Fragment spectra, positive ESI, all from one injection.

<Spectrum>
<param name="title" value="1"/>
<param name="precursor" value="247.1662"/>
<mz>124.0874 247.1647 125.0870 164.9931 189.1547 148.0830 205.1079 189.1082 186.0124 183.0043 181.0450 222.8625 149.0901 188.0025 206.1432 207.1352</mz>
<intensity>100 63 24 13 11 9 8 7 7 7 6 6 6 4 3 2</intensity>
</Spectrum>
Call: Ion formula C12H19N6+; adduct and structure open. A better scan would help confirm this. Estimated probability 0.97. tR 9.9 min.

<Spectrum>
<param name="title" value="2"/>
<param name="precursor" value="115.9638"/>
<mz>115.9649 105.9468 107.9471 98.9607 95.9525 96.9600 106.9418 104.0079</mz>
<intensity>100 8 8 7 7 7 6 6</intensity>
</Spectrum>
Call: Reads as inorganic or metal-containing ion. A better scan would help confirm this. Estimated probability 0.75. tR 10.0 min.

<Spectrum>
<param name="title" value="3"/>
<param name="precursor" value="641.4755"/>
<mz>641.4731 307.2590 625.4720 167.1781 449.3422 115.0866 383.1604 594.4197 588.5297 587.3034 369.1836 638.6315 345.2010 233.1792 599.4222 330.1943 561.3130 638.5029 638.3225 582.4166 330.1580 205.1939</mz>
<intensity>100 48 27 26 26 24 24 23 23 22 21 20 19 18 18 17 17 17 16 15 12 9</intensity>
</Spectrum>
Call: By mass alone: 167.1781 C12H23+, 115.0866 C5H11N2O+. tR 9.6 min.

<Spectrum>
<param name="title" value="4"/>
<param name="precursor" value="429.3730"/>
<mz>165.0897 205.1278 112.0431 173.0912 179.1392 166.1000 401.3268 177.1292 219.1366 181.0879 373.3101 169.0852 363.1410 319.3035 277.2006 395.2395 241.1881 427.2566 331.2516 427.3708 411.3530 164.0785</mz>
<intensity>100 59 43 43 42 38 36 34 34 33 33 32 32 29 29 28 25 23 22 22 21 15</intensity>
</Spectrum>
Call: Tentative composition C29H49O2+. tR 9.7 min.

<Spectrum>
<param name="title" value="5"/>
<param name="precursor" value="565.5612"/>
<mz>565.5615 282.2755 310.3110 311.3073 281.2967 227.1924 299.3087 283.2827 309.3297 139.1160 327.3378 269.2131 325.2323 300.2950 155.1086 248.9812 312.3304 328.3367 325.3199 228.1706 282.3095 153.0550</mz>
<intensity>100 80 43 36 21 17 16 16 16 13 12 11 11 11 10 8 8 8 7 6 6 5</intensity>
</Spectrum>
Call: Ion formula C36H73N2O2+; adduct and structure open. A better scan would help confirm this. tR 9.7 min.

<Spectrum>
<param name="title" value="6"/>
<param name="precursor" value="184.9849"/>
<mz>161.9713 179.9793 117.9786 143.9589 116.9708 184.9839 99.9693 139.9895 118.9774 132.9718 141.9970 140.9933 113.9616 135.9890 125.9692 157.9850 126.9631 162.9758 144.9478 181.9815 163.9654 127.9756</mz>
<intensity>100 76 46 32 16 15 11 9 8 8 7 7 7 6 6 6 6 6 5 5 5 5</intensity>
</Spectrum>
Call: Reads as inorganic or metal-containing ion. Estimated probability 0.80. tR 10.0 min.

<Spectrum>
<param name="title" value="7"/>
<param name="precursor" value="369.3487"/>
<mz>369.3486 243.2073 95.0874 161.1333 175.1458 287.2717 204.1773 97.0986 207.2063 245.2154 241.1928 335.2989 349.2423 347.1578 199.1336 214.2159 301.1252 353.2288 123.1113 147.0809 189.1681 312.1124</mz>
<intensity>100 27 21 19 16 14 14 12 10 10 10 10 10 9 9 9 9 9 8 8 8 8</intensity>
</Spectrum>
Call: Ion formula C27H45+; adduct and structure open. A better scan would help confirm this. tR 9.7 min.

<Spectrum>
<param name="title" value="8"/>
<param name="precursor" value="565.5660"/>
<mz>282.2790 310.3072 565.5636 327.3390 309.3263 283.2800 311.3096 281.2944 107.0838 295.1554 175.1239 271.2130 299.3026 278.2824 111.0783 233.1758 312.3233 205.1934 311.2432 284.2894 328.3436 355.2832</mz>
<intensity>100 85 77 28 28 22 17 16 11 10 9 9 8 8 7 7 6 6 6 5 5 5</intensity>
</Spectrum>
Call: Assigned ions: 327.3390 C20H43N2O+, 312.3233 C20H42NO+, 309.3263 C20H41N2+, 282.2790 C18H36NO+, 281.2944 C18H37N2+, 278.2824 C19H36N+. [M+H]+ of C36H72N2O2; probably N-[2-(hexadecanoylamino)ethyl]octadecanamide, CCCCCCCCCCCCCCCCCC(=O)NCCNC(=O)CCCCCCCCCCCCCCC or a near isomer. Estimated probability 0.71. tR 9.7 min.
Ranked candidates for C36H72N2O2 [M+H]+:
N-[2-(hexadecanoylamino)ethyl]octadecanamide, CCCCCCCCCCCCCCCCCC(=O)NCCNC(=O)CCCCCCCCCCCCCCC 0.71
none of these 0.29

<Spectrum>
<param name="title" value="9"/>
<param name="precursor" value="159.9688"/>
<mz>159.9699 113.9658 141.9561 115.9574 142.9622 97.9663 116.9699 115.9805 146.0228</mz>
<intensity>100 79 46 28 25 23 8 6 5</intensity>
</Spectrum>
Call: Reads as inorganic or metal-containing ion. Estimated probability 0.80. tR 10.0 min.

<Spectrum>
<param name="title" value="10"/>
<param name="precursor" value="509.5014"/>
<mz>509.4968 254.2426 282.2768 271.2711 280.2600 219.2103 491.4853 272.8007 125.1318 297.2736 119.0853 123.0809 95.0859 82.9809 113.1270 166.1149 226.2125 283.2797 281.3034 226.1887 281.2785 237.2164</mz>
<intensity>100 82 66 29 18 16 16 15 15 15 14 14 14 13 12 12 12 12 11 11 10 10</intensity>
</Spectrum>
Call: By mass alone: 125.1318 C9H17+, 123.0809 C8H11O+, 119.0853 C9H11+. tR 9.7 min.

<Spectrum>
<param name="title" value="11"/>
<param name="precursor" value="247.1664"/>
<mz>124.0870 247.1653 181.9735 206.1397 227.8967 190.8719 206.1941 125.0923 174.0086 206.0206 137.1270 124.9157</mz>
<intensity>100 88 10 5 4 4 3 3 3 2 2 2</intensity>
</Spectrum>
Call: Ion formula C12H19N6+; adduct and structure open. A better scan would help confirm this. Estimated probability 0.97. tR 10.0 min.

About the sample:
Species: Homo sapiens
Acquired on: maXis
Preparation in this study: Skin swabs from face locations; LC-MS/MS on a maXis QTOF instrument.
Time: day 14, 84 hours after use
Material: facial skin swab
Treatment: Colgate facial cleanser
Project: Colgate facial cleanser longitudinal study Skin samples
Keywords: Facial cleanser, skin, temporal
MassIVE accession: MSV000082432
